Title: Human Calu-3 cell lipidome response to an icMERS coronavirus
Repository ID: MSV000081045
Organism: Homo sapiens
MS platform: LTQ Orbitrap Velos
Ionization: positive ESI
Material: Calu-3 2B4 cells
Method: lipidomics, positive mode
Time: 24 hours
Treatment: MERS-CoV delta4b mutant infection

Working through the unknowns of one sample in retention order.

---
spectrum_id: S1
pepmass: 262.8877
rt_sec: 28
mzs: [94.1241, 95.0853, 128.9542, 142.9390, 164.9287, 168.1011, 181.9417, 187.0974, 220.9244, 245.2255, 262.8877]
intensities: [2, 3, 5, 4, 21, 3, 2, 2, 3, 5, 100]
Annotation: Reads as inorganic or metal-containing ion.

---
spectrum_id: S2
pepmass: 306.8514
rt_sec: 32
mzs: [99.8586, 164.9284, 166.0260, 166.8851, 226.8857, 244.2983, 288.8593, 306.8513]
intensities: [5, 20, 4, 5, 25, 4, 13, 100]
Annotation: Reads as inorganic or metal-containing ion. A better scan would help confirm this.

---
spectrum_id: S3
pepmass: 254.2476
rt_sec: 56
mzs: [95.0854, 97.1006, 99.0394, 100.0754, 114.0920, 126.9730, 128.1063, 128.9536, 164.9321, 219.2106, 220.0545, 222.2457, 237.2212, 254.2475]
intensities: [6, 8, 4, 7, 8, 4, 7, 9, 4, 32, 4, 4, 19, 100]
label: ["C7H11+", "C7H13+", null, "C5H10NO+", "C6H12NO+", null, "C7H14NO+", null, null, "C16H27+", null, null, "C16H29O+", "C16H32NO+ (precursor)"]
Annotation: Ion C16H32NO+, likely [M+H]+ of C16H31NO; structure open.

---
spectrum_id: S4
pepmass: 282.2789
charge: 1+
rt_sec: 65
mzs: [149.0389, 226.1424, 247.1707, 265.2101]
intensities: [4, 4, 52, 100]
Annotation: Tentative composition C18H36NO+. Some main peaks are unassigned, so the spectrum may be mixed.

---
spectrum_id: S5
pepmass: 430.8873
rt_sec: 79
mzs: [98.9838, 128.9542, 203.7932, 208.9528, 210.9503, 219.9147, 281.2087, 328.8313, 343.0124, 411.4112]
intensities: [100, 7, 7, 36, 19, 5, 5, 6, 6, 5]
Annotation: Reads as inorganic or metal-containing ion.

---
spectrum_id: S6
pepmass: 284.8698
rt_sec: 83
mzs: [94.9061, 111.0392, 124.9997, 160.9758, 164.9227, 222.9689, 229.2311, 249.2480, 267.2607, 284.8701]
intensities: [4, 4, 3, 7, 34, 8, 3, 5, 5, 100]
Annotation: Reads as inorganic or metal-containing ion.

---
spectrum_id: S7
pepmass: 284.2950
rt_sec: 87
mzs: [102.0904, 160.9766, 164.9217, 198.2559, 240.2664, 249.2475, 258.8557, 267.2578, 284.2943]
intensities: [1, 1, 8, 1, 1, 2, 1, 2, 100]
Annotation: Tentative composition C18H38NO+.

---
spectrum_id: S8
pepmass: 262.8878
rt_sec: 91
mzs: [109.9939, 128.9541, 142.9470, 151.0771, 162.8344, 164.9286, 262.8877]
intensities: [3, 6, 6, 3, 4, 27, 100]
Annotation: Reads as inorganic or metal-containing ion.

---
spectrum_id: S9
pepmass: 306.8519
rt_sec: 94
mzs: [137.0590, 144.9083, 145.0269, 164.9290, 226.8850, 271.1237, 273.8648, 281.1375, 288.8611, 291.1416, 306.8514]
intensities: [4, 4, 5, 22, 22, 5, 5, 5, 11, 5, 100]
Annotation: Reads as inorganic or metal-containing ion. A better scan would help confirm this.

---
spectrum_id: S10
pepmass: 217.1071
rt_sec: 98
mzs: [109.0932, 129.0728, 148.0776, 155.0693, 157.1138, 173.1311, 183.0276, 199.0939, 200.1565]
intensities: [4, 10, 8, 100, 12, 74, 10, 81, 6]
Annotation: Tentative composition C10H17O5+. A better scan would help confirm this.

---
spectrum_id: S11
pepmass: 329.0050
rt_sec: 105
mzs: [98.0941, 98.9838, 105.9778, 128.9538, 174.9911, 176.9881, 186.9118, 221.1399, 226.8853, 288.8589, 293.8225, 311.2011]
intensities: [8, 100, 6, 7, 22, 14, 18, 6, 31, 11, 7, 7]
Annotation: Reads as inorganic or metal-containing ion.

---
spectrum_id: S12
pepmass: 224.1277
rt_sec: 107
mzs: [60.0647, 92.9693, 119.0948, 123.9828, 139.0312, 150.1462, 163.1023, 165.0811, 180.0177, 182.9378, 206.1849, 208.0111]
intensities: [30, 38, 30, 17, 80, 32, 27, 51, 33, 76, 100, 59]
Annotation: Tentative composition C12H18NO3+. A better scan would help confirm this.

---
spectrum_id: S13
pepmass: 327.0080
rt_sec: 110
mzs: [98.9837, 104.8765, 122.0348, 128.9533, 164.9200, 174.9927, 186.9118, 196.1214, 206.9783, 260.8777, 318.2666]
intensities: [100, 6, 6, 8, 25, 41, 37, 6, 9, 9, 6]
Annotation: Tentative composition C9H19Cl3O4P+.

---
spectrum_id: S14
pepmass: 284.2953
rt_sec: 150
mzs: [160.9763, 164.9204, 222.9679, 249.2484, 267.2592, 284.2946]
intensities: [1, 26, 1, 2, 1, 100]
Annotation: Tentative composition C18H38NO+.

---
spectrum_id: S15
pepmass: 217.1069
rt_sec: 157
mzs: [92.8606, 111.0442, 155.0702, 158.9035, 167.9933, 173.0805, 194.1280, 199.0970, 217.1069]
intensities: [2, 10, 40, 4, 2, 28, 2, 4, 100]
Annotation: Formula candidates: C10H17O5+ (73% of fragment height). If right, neutral C10H16O5, [M+H]+. If C10H17O5+: fragment formulas: 199.0970 C10H15O4+, 173.0805 C8H13O4+, 155.0702 C8H11O3+, 111.0442 C6H7O2+. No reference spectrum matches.

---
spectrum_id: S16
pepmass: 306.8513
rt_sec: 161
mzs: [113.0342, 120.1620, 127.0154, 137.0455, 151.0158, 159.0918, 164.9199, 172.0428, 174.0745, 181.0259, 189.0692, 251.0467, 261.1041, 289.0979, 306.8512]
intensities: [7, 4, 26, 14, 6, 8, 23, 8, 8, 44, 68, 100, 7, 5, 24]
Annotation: Reads as inorganic or metal-containing ion. A better scan would help confirm this.

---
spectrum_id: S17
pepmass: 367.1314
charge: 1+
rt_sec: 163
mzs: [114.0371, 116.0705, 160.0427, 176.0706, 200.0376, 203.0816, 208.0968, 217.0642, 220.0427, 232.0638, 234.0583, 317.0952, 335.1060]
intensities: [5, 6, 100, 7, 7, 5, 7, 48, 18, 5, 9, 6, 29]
label: ["C5H8NS+", "C5H10NO2+", "C6H10NO2S+ (piece *C1NC(C(=O)O)C(C)(C)S1)", "C10H10NO2+", "C8H10NO3S+", "C11H11N2O2+", "C11H14NO3+ (piece *C(NC(=O)Cc1ccccc1)C(=O)OC)", null, "C11H10NO2S+", "C9H14NO4S+ (piece *C(C(=O)OC)C1NC(C(=O)O)C(C)(C)S1)", "C12H12NO2S+", "C16H17N2O3S+", "C16H19N2O4S+"]
Annotation: [M+H]+ of C17H22N2O5S, probably COC(=O)C(NC(=O)Cc1ccccc1)C1NC(C(=O)O)C(C)(C)S1. Class: Carboxylic acids and derivatives.
Structure candidates for C17H22N2O5S [M+H]+, most likely first: COC(=O)C(NC(=O)Cc1ccccc1)C1NC(C(=O)O)C(C)(C)S1, p=72%; something else, p=28%

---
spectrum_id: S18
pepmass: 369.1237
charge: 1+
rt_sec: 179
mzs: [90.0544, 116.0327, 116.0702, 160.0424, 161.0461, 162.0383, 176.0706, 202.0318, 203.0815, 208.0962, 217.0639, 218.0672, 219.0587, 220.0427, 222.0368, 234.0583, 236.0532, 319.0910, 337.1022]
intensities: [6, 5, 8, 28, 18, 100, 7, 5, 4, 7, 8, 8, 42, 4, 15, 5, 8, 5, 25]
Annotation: Small ions: 116.0702 C5H10NO2+, 90.0544 C3H8NO2+. No formula scored well. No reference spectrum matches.

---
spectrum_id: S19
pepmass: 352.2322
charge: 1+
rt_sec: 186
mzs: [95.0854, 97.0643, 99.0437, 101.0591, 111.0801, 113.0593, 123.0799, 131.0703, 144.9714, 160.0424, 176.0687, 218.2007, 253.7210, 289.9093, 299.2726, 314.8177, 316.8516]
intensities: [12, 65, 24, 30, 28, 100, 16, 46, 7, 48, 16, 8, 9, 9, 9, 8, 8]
label: ["C7H11+", "C6H9O+", "C5H7O2+", "C5H9O2+", "C7H11O+", "C6H9O2+", "C8H11O+", "C6H11O3+", null, null, null, null, null, null, null, null, null]
Annotation: Ion C16H34NO7+, likely [M+NH4]+ of C16H30O7; structure open.
